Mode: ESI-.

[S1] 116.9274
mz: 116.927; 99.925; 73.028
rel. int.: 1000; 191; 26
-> Likely inorganic or metal-containing ion. RT 35 s. CE 30.

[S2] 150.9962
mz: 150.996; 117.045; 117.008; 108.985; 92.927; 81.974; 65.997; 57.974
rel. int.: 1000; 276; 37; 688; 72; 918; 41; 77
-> Likely inorganic or metal-containing ion. RT 45 s. CE 30.

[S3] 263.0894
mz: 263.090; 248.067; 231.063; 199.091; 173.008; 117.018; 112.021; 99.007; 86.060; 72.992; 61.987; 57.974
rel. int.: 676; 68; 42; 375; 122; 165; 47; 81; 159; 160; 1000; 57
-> By mass alone: 99.007 C4H3O3-, 86.060 C4H8NO-, 72.992 C2HO3-. Candidate ion formulas, none certain: C9H15N2O7- (70% of fragment height). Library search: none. The spectrum may be mixed. RT 83 s. CE 30.

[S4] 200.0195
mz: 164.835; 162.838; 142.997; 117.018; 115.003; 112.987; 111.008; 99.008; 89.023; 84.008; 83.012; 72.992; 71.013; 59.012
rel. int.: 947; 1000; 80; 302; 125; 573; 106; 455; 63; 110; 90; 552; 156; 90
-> By mass alone: 142.997 C5H3O5-, 115.003 C4H3O4-, 111.008 C5H3O3-, 99.008 C4H3O3-, 89.023 C3H5O3-, 84.008 C3H2NO2-, 72.992 C2HO3-, 71.013 C3H3O2-, 59.012 C2H3O2-. No formula scored well. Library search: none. RT 97 s. CE 30.

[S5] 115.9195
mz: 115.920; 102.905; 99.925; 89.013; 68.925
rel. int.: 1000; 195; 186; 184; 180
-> Likely inorganic or metal-containing ion. RT 106 s. CE 30.

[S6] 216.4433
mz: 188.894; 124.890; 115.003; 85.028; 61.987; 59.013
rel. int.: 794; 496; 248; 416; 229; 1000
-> No formula scored well. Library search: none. RT 176 s. CE 30.

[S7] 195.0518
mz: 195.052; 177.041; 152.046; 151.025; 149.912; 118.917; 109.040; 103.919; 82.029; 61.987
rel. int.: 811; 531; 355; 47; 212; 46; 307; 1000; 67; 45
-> Best ion formula, uncertain: C7H7N4O3-. RT 184 s. CE 30.

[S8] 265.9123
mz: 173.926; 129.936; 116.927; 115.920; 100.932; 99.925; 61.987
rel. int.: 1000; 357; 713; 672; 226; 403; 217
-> Likely inorganic or metal-containing ion. RT 185 s. CE 30.

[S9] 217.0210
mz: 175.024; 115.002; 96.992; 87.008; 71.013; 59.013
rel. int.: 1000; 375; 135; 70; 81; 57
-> By mass alone: 115.002 C4H3O4-, 87.008 C3H3O3-, 71.013 C3H3O2-, 59.013 C2H3O2-. No formula scored well. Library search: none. RT 375 s. CE 30.

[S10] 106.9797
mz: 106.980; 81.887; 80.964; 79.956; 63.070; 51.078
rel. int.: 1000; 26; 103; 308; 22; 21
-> Likely inorganic or metal-containing ion. RT 375 s. CE 30.

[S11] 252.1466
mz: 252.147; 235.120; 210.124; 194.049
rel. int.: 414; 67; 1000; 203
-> Tentatively Verpacamide A, NC(N)=NCCCC1NC(=O)C2CCCN2C1=O or a related isomer (C11H19N5O2, [M-H]-). Class: Carboxylic acids and derivatives. This scan alone may not settle the call. RT 391 s. CE 30.
Ranked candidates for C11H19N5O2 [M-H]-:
Verpacamide A, NC(N)=NCCCC1NC(=O)C2CCCN2C1=O: 0.57
something else: 0.43
Fragment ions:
m/z 252.147 C11H18N5O2- (precursor)
m/z 210.124 C10H16N3O2-

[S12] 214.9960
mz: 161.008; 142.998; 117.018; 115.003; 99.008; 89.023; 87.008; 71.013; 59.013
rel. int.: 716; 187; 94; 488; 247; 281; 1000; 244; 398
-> By mass alone: 89.023 C3H5O3-, 87.008 C3H3O3-, 71.013 C3H3O2-, 59.013 C2H3O2-. Candidate ion formulas, none certain: C5H8ClO7- (95% of fragment height). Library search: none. RT 395 s. CE 30.

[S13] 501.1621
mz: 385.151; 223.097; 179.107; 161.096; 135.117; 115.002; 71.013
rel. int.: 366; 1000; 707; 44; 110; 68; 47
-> C22H29O13-; most likely C22H30O13 as [M-H]-. No structure assigned. RT 452 s. CE 30.

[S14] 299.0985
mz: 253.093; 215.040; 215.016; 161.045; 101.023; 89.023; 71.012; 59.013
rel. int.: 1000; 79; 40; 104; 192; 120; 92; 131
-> The ion is C10H19O10-. RT 463 s. CE 30.

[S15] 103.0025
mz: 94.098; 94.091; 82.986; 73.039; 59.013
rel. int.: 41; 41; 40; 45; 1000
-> Precursor loses CO2 to 59.013. By mass alone: 59.013 C2H3O2-. No formula scored well. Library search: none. RT 465 s. CE 30.

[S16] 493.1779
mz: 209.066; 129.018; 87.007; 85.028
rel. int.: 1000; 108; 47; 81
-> By mass alone: 85.028 C4H5O2-. Candidate ion formulas, none certain: C30H25N2O5- (100% of fragment height). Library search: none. RT 483 s. CE 30.

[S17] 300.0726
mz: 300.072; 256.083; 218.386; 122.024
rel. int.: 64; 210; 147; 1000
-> The ion is C12H14NO8-. RT 495 s. CE 30.
Ranked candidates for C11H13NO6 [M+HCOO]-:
ribosylnicotinic acid, O=C([O-])c1ccc[n+](C2OC(CO)C(O)C2O)c1: 0.30
O=C([O-])c1ccc[n+](C2OCC(O)C(O)C2O)c1: 0.04
something else: 0.66
Fragment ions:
m/z 300.072 C12H14NO8- (precursor)
m/z 122.024 C6H4NO2-

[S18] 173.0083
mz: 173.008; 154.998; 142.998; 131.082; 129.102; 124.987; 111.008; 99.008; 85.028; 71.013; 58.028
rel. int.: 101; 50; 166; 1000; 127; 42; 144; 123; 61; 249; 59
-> The ion is C6H5O6-. May be an in-source fragment. Some main peaks are unassigned, so the spectrum may be mixed. The spectrum may be mixed. RT 497 s. CE 30.

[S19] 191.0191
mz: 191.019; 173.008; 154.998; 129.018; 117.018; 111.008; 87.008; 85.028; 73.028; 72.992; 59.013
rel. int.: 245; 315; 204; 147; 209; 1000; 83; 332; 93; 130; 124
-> Likely Citric acid, O=C(O)CC(O)(CC(=O)O)C(=O)O or a close isomer (C6H8O7, [M-H]-). Class: Carboxylic acids and derivatives. RT 525 s. CE 30.
Ranked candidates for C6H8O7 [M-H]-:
Citric acid, O=C(O)CC(O)(CC(=O)O)C(=O)O: 0.44
something else: 0.56
Fragment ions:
m/z 191.019 C6H7O7- (precursor)
m/z 173.008 C6H5O6-
m/z 129.018 C5H5O4-
m/z 117.018 C4H5O4-
m/z 111.008 C5H3O3-
m/z 87.008 C3H3O3-
m/z 85.028 C4H5O2-
m/z 73.028 C3H5O2-
m/z 72.992 C2HO3-
m/z 59.013 C2H3O2-

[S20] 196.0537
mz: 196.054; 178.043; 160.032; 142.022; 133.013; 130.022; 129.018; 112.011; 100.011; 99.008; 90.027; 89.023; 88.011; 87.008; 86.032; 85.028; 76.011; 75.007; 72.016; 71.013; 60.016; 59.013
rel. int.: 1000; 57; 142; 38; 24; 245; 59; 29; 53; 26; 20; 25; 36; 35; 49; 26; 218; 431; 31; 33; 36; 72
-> Best ion formula, uncertain: C6H11O7-. The selected precursor is its M+1 isotope peak. RT 529 s. CE 30.

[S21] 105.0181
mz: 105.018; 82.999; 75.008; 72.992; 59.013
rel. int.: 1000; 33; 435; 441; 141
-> Best ion formula, uncertain: C3H5O4-. RT 531 s. CE 30.
Fragment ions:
m/z 105.018 C3H5O4- (precursor)
m/z 75.008 C2H3O3-
m/z 72.992 C2HO3-
m/z 59.013 C2H3O2-

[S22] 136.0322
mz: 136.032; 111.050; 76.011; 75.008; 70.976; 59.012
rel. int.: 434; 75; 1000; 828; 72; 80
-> Best ion formula, uncertain: C4H7O5-. The selected precursor is its M+1 isotope peak. RT 539 s. CE 30.

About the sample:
Sample origin: Arabidopsis thaliana
Mass spectrometer: Thermo Q Exactive HF hybrid Orbitrap
Preparation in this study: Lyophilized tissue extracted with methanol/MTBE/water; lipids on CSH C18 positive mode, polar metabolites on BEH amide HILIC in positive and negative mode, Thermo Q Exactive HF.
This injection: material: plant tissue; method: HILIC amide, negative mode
Dataset: Arabidopsis Nit1 knockout metabolomics
